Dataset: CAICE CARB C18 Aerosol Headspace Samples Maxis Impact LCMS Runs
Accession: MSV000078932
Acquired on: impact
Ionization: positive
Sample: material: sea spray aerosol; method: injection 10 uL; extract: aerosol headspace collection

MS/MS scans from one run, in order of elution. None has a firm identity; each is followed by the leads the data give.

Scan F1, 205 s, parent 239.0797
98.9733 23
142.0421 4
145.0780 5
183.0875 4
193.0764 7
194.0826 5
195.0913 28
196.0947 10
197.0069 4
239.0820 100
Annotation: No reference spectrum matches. No confident formula. Neutral losses: CO2 to 195.0913, CH2O2 to 193.0764.

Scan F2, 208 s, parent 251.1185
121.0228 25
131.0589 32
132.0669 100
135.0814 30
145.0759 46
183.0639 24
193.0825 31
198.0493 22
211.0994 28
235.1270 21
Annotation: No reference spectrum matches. Ranked ion formulas (unconfirmed): C16H15N2O+ 0.25.

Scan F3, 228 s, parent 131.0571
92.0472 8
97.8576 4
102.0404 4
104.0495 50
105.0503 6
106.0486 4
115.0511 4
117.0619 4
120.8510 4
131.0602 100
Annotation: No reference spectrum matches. No confident formula.

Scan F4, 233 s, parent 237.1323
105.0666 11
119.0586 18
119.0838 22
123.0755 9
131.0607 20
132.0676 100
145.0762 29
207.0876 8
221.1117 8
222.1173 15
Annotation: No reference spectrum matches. No confident formula.

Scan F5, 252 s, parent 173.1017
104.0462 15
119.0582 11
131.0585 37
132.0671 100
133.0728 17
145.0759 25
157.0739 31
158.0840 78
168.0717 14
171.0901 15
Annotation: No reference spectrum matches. No confident formula.

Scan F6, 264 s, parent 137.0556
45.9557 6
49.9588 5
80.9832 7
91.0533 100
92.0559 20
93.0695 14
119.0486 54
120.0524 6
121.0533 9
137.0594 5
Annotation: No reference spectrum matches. Ranked ion formulas (unconfirmed): C6H10NaO2+ 0.09.

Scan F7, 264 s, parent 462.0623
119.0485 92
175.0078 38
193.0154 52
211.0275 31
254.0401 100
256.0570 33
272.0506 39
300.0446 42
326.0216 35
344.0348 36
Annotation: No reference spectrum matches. Ranked ion formulas (unconfirmed): C24H16NO7S+ 0.14.

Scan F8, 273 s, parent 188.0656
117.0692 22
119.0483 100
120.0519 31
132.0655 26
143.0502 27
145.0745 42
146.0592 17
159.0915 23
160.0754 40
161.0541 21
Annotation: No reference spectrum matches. No confident formula. Neutral losses: HCN to 161.0541.

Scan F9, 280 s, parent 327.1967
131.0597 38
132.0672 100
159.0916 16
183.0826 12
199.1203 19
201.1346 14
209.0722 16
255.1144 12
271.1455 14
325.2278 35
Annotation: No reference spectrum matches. No confident formula.

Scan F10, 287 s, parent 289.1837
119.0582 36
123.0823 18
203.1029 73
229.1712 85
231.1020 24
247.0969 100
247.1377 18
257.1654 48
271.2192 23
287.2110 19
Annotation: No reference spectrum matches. No confident formula. Neutral losses: C3H6 to 247.1377. Small ions: 123.0823 C8H11O+.

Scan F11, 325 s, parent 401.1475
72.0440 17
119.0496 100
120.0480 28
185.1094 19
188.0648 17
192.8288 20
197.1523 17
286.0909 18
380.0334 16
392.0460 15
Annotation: Ion formula probably C24H21N2O4+. This ion alone may not settle the call. Much of the strong signal is not assigned to this ion.

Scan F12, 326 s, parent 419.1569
91.0569 7
100.9007 7
119.0489 100 C8H7O+
120.0513 14
123.0759 8 C3H11N2O3+
137.0562 11 C3H9N2O4+
207.1063 7
227.1198 7 C14H15N2O+ (C10H8O4 lost)
269.1375 7
299.1335 9
Annotation: C24H23N2O5+; most likely C24H22N2O5 as [M+H]+. No structure assigned. (p = 0.76)

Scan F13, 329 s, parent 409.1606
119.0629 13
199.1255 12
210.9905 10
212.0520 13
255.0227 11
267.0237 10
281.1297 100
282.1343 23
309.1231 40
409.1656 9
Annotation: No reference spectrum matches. Ranked ion formulas (unconfirmed): C20H29N2O3S2+ 0.12.

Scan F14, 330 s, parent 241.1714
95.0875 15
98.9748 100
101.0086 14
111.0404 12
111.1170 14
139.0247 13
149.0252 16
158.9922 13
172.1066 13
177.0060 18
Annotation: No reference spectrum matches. No confident formula. Small ions: 111.1170 C8H15+.

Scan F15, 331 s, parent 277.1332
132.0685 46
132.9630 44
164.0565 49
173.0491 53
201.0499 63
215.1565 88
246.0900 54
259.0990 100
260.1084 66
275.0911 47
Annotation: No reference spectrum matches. No confident formula. Neutral losses: NH3 to 260.1084.

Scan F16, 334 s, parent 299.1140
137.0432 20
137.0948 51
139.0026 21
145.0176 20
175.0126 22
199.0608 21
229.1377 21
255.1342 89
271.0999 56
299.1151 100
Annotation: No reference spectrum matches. Ranked ion formulas (unconfirmed): C13H20N2O4P+ 0.49.

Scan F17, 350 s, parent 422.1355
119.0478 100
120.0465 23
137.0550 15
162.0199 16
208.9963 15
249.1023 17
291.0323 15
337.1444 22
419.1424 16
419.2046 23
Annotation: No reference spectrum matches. Ranked ion formulas (unconfirmed): C19H24N3O6S+ 0.09.

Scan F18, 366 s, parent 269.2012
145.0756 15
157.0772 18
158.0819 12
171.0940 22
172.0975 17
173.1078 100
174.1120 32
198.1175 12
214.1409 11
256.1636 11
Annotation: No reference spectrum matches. No confident formula.

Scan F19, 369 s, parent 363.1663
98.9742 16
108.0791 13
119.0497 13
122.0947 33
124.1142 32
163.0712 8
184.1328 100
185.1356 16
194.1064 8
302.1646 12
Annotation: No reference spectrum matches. No confident formula.

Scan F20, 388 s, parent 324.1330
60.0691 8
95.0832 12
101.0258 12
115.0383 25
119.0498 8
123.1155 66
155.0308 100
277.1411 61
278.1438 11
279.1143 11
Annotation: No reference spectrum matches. No confident formula. Neutral losses: CH3NO to 279.1143.

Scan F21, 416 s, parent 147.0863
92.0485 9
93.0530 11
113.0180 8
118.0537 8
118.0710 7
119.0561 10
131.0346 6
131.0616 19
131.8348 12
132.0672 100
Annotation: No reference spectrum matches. No confident formula. Neutral losses: C2H4 to 119.0561. Small ions: 93.0530 C3H9O3+.

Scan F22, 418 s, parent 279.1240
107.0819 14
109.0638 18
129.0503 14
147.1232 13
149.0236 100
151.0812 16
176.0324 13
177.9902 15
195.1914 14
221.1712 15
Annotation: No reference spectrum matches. No confident formula. Small ions: 147.1232 C5H15N4O+.

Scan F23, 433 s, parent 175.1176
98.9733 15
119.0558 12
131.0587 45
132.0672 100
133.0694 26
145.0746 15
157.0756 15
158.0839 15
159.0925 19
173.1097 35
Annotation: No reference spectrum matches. No confident formula. Neutral losses: C4H8 to 119.0558.

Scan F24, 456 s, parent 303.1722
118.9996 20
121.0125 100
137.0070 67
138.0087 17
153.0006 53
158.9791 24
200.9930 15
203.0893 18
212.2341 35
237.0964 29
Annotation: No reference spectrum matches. Ranked ion formulas (unconfirmed): C14H27N2O3S+ 0.13.

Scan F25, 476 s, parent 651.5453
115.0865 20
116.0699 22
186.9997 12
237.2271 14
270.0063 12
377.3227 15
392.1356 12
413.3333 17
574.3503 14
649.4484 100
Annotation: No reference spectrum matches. No confident formula. Small ions: 116.0699 C5H10NO2+, 115.0865 C5H11N2O+.

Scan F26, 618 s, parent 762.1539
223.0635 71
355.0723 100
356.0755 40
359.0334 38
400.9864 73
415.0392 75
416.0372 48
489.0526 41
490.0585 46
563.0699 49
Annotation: Reads as siloxane background ion. A better scan would help confirm this. (p = 0.93)
